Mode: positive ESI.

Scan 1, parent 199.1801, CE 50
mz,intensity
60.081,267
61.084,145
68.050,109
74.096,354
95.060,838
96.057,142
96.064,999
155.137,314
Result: Tentative composition C11H23N2O+. The spectrum may be mixed. It comes off at 10.3 min.
Peak formulas, by exact mass: 95.060: C5H7N2+ (loss of C6H16O) | 74.096: C4H12N+ (loss of C7H11NO) | 68.050: C4H6N+ (loss of C7H17NO) | 60.081: C3H10N+ (loss of C8H13NO)

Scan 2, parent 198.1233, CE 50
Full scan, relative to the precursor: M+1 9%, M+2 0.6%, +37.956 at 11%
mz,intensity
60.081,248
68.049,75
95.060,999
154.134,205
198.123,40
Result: Likely Hercynine, C[N+](C)(C)C(Cc1cnc[nH]1)C(=O)[O-] (C9H15N3O2, [M+H]+). Class: Carboxylic acids and derivatives. It comes off at 10.3 min.
Peak formulas, by exact mass: 198.123: precursor | 154.134: C8H16N3+ (loss of CO2) | 95.060: C5H7N2+ (loss of C4H9NO2) | 68.049: C4H6N+ (loss of C5H10N2O2) | 60.081: C3H10N+ protonated trimethylamine
Possible structures for C9H15N3O2 [M+H]+ (probability): Hercynine, C[N+](C)(C)C(Cc1cnc[nH]1)C(=O)[O-], p=0.71 | other, p=0.29

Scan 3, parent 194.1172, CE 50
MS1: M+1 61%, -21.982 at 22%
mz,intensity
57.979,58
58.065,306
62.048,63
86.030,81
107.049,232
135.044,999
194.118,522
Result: Losses from the precursor: C3H9N to 135.044. Fragments with one fitting formula: 107.049 C7H7O+, 58.065 C3H8N+. Formula: undetermined. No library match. It comes off at 10.3 min.

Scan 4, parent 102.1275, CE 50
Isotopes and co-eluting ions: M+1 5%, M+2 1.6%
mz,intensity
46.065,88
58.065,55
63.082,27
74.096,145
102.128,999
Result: Likely Triethylamine, CCN(CC)CC (C6H15N, [M+H]+). Class: Organonitrogen compounds. It comes off at 10.3 min.
Peak formulas, by exact mass: 102.128: precursor | 74.096: C4H12N+ (loss of C2H4) | 58.065: C3H8N+ (loss of C3H8) | 46.065: C2H8N+ (loss of C4H8)
Possible structures for C6H15N [M+H]+ (probability): Triethylamine, CCN(CC)CC, p=0.71 | other, p=0.29

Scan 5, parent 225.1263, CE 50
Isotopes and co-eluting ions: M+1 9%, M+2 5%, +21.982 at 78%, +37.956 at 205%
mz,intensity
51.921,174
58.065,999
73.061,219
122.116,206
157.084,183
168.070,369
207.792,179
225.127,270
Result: Composition C8H21N2O3S+; not identified further. This scan alone may not settle the call. It comes off at 10.3 min.

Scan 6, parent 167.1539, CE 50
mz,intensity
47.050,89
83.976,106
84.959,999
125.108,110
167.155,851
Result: Reads as inorganic or metal-containing ion. This scan alone may not settle the call. The spectrum may be mixed. It comes off at 10.3 min.

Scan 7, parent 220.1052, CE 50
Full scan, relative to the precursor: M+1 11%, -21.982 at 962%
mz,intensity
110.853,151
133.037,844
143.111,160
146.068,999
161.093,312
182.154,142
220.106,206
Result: Tentatively Hercynine, C[N+](C)(C)C(Cc1cnc[nH]1)C(=O)[O-] (C9H15N3O2, [M+Na]+). Class: Carboxylic acids and derivatives. It comes off at 10.3 min.
Peak formulas, by exact mass: 220.106: precursor | 146.068: C6H9N3Na+ (loss of C3H6O2) | 133.037: C5H6N2NaO+ (loss of C4H9NO)
Possible structures for C9H15N3O2 [M+Na]+ (probability): Hercynine, C[N+](C)(C)C(Cc1cnc[nH]1)C(=O)[O-], p=0.55 | other, p=0.45

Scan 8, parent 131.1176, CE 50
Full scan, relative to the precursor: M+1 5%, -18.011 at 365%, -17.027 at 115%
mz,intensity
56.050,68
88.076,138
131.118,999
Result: Likely formula C6H14N2O ([M+H]+, ion C6H15N2O+). This scan alone may not settle the call. It comes off at 10.3 min.
Peak formulas, by exact mass: 131.118: precursor | 88.076: C4H10NO+ (loss of C2H5N) | 56.050: C3H6N+ (loss of C3H9NO)
Possible structures for C6H14N2O [M+H]+ (probability): 1-Piperazineethanol, OCCN1CCNCC1, p=0.14 | other, p=0.86

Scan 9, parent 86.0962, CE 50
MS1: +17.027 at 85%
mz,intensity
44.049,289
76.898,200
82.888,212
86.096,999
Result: Composition C5H12N+; not identified further. May be an in-source fragment. It comes off at 10.3 min.

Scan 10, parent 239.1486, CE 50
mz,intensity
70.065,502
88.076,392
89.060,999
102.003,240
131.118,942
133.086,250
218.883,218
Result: Fragments with one fitting formula: 133.086 C6H13O3+, 131.118 C6H15N2O+, 89.060 C4H9O2+, 88.076 C4H10NO+, 70.065 C4H8N+. Formula: undetermined. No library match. The spectrum may be mixed. It comes off at 10.3 min.

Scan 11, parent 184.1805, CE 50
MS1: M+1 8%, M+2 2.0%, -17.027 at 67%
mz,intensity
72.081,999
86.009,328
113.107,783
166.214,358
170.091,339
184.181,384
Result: Likely formula C10H21N3 ([M+H]+, ion C10H22N3+). It comes off at 10.3 min.
Peak formulas, by exact mass: 184.181: precursor | 113.107: C6H13N2+ (loss of C4H9N) | 72.081: C4H10N+ (loss of C6H12N2)

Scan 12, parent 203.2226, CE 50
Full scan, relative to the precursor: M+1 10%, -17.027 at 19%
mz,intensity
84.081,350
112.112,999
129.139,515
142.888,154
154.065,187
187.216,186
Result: Composition C10H27N4+; not identified further. This scan alone may not settle the call. Much of the strong signal is not assigned to this ion. It comes off at 10.3 min.

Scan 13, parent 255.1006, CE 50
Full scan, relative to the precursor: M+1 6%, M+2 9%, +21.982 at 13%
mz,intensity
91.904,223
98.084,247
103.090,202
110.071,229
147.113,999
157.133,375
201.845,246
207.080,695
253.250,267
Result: Likely formula C8H18N2O5S ([M+H]+, ion C8H19N2O5S+). This scan alone may not settle the call. It comes off at 10.3 min.
Peak formulas, by exact mass: 207.080: C7H15N2O3S+ (loss of CH4O2) | 157.133: C8H17N2O+ (loss of H2O4S) | 147.113: C6H15N2O2+ (loss of C2H4O3S)
Possible structures for C8H18N2O5S [M+H]+ (probability): O=S(=O)(O)CC[N+]1([O-])CCN(CCO)CC1 (in silico), p=0.17 | other, p=0.83

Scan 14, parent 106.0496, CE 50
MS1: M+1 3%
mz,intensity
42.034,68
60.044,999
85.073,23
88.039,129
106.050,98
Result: Likely SERINE, NC(CO)C(=O)O (C3H7NO3, [M+H]+). Class: Carboxylic acids and derivatives. It comes off at 10.3 min.
Peak formulas, by exact mass: 106.050: precursor | 88.039: C3H6NO2+ (loss of H2O) | 60.044: C2H6NO+ (loss of CH2O2) | 42.034: C2H4N+ (loss of CH2O2 + H2O)
Possible structures for C3H7NO3 [M+H]+ (probability): SERINE, NC(CO)C(=O)O, p=0.85 | other, p=0.15

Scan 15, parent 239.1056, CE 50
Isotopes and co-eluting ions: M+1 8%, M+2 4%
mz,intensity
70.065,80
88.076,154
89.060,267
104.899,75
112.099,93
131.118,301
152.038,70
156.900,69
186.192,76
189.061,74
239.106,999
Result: Likely 4-(2-Hydroxyethyl)-1-piperazineethanesulfonic acid, O=S(=O)(O)CCN1CCN(CCO)CC1 (C8H18N2O4S, [M+H]+). Class: Diazinanes. It comes off at 10.3 min.
Peak formulas, by exact mass: 239.106: precursor | 152.038: C4H10NO3S+ (loss of C4H9NO) | 131.118: C6H15N2O+ (loss of C2H4O3S) | 89.060: C4H9O2+ (loss of C4H10N2O2S) | 88.076: C4H10NO+ (loss of C4H9NO3S) | 70.065: C4H8N+ (loss of C4H11NO4S)
Possible structures for C8H18N2O4S [M+H]+ (probability): 4-(2-Hydroxyethyl)-1-piperazineethanesulfonic acid, O=S(=O)(O)CCN1CCN(CCO)CC1, p=0.79 | other, p=0.21

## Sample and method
Acquired on: Thermo Orbitrap Exploris 240
Run type: pooled QC
Sample metadata: material: Red blood cells; chromatography: HILIC; Atlantis Premier BEH Z-HILIC (100 x 2.1mm, 1.7um)
Data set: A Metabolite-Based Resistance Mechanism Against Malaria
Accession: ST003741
